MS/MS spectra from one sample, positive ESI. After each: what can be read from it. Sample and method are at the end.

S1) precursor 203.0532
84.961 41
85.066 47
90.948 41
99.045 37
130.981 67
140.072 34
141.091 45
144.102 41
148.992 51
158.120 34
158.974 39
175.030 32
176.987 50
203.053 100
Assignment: Best ion formula, uncertain: C7H8N4NaO2+. This ion alone may not settle the call. Some main peaks are unassigned, so the spectrum may be mixed. tR 0.5 min.

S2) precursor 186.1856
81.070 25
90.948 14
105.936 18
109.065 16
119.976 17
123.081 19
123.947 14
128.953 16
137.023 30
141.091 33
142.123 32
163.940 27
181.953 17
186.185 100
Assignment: Small ions: 142.123 C8H16NO+. tR 0.7 min.

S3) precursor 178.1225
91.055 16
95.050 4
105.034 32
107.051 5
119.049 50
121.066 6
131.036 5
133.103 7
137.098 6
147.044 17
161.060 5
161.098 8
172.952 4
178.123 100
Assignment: Best ion formula, uncertain: C11H16NO+. tR 1.6 min.
Peak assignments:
- 178.123 = C11H16NO+ (precursor)
- 119.049 = C8H7O+ (C3H9N lost)
- 105.034 = C7H5O+ (C4H11N lost)
- 95.050 = C6H7O+ (C5H9N lost)
- 91.055 = C7H7+ (C4H9NO lost)

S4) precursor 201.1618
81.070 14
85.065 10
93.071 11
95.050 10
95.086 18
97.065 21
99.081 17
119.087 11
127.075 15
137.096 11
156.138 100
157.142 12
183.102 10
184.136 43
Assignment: Ion C10H21N2O2+, likely [M+H]+ of C10H20N2O2; structure open. tR 2.0 min.
Peak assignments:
- 156.138 = C9H18NO+ (CH3NO lost)
- 137.096 = C9H13O+ (CH8N2O lost)
- 127.075 = C7H11O2+ (C3H10N2 lost)
- 99.081 = C6H11O+
- 97.065 = C6H9O+
- 95.086 = C7H11+
- 95.050 = C6H7O+
- 85.065 = C5H9O+
- 81.070 = C6H9+

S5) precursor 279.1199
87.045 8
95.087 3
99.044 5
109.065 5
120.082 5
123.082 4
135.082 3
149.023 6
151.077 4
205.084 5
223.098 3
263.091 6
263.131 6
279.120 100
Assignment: Small ions: 109.065 C7H9O+, 99.044 C5H7O2+, 87.045 C4H7O2+. tR 2.0 min.

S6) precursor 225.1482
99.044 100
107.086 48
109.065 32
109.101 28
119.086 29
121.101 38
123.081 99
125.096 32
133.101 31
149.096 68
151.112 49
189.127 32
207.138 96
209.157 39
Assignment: Ion C13H21O3+, likely [M+H]+ of C13H20O3; structure open. tR 2.3 min.
Peak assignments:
- 207.138 = C13H19O2+ (H2O lost)
- 189.127 = C13H17O+ (2 H2O lost)
- 151.112 = C10H15O+ (C3H6O2 lost)
- 149.096 = C10H13O+ (C3H8O2 lost)
- 133.101 = C10H13+ (C3H8O3 lost)
- 121.101 = C9H13+
- 119.086 = C9H11+
- 109.101 = C8H13+
- 109.065 = C7H9O+
- 107.086 = C8H11+
- 99.044 = C5H7O2+

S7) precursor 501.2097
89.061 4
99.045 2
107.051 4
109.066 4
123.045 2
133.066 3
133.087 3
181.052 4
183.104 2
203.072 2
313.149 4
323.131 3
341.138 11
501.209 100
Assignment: Composition C25H34NaO9+; not identified further. This ion alone may not settle the call. tR 2.9 min.

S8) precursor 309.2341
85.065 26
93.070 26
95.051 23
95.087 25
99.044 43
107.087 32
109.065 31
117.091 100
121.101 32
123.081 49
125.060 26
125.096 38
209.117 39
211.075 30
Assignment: Small ions: 121.101 C9H13+, 109.065 C7H9O+, 99.044 C5H7O2+, 93.070 C7H9+, 85.065 C5H9O+. tR 2.9 min.

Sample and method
Organism or sample type: Homo sapiens
Acquired on: Q Exactive
Preparation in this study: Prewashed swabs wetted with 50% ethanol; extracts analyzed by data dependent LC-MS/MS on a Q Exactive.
Material: skin and surface swab
Extract: 50% ethanol swab
Dataset: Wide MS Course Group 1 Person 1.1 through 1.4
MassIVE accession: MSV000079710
